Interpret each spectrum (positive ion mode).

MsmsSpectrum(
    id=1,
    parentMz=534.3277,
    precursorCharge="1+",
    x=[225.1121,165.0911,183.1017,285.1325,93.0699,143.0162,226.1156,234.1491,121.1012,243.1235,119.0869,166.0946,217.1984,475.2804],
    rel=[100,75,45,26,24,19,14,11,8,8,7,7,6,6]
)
Ion C26H48NO10+, likely [M+NH4]+ of C26H44O10; structure open. Retention time: 323 s.
Peak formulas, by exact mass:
  93.0699: C7H9+
  121.1012: C9H13+
  165.0911: C10H13O2+
  183.1017: C10H15O3+
  225.1121: C12H17O4+
  234.1491: C14H20NO2+
  243.1235: C12H19O5+
  285.1325: C14H21O6+

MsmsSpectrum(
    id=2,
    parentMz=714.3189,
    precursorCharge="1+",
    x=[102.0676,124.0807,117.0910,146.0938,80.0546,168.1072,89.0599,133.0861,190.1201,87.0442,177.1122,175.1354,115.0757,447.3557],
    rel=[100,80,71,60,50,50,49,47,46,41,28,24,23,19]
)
Fragments with one fitting formula: 115.0757 C6H11O2+, 89.0599 C4H9O2+, 87.0442 C4H7O2+. Possible markers: 89.0599 (polyethylene glycol unit). No formula scored well. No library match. Retention time: 411 s.

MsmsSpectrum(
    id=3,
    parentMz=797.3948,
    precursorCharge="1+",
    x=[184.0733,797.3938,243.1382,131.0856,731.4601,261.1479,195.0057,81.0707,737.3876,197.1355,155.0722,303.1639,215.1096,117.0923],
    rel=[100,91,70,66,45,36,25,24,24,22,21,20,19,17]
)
Fragments with one fitting formula: 131.0856 C10H11+, 81.0707 C6H9+. No formula scored well. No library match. Retention time: 327 s.

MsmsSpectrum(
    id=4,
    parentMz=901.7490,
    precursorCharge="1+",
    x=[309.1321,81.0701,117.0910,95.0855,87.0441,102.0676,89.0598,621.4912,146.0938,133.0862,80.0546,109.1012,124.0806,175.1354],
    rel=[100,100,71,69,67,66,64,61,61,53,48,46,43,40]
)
Fragments with one fitting formula: 133.0862 C6H13O3+, 109.1012 C8H13+, 95.0855 C7H11+, 89.0598 C4H9O2+, 87.0441 C4H7O2+, 81.0701 C6H9+. Possible markers: 133.0862 (polyethylene glycol unit), 89.0598 (polyethylene glycol unit). No formula scored well. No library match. Retention time: 380 s.

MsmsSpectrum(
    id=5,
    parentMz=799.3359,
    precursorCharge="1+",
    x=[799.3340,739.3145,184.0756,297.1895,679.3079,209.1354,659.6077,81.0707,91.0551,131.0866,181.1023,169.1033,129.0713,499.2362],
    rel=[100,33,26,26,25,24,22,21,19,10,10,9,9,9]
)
Losses from the precursor: C2H4O2 to 739.3145. Fragments with one fitting formula: 91.0551 C7H7+, 81.0707 C6H9+. Possible markers: 91.0551 (benzyl or tropylium). No formula scored well. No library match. Retention time: 296 s.

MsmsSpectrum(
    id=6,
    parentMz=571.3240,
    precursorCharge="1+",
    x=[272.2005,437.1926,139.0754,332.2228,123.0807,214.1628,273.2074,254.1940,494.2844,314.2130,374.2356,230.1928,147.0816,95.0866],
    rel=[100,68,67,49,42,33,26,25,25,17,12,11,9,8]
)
Fragments with one fitting formula: 123.0807 C8H11O+, 95.0866 C7H11+. No formula scored well. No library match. Retention time: 289 s.

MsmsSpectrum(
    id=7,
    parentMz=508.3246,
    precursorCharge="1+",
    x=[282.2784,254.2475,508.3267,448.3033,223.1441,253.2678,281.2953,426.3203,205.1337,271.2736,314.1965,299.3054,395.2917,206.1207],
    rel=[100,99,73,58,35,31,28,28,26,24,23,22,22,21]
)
Ion formula probably C26H47NNaO7+. This ion alone may not settle the call. Retention time: 336 s.
Peak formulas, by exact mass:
  254.2475: C16H32NO+
  282.2784: C18H36NO+
  314.1965: C16H28NO5+
  448.3033: C24H43NNaO5+
  508.3267: C26H47NNaO7+ (precursor)

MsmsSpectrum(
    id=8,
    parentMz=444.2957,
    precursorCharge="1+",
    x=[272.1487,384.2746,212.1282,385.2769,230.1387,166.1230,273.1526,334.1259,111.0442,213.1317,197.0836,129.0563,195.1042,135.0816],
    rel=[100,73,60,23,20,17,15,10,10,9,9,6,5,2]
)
Losses from the precursor: C2H4O2 to 384.2746. Fragments with one fitting formula: 166.1230 C10H16NO+. No formula scored well. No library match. Retention time: 321 s.

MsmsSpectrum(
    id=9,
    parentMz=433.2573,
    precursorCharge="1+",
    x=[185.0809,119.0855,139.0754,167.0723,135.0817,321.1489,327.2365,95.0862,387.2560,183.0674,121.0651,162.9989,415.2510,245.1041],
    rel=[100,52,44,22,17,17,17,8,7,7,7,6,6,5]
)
Fragments with one fitting formula: 121.0651 C8H9O+, 119.0855 C9H11+, 95.0862 C7H11+. No formula scored well. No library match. Retention time: 308 s.

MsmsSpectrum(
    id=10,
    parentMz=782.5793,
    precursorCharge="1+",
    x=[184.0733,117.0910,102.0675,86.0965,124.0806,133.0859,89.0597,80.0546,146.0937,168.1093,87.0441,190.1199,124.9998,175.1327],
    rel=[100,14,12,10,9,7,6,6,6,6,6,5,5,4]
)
Fragments with one fitting formula: 89.0597 C4H9O2+, 87.0441 C4H7O2+, 86.0965 C5H12N+. No formula scored well. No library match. Retention time: 340 s.

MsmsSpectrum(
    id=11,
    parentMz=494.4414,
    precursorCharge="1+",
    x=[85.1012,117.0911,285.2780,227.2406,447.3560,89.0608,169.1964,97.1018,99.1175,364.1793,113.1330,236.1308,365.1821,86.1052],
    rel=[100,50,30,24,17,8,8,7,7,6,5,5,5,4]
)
Fragments with one fitting formula: 113.1330 C8H17+, 99.1175 C7H15+, 97.1018 C7H13+, 85.1012 C6H13+. No formula scored well. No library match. Retention time: 364 s.

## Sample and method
Organism: Zea mays
Mass spectrometer: Q-Exactive
Preparation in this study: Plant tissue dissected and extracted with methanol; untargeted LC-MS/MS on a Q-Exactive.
Treatment: untreated control
Extract: methanol
Material: corn plant tissue
Project: Corn-Bacillus Interaction V
Tags: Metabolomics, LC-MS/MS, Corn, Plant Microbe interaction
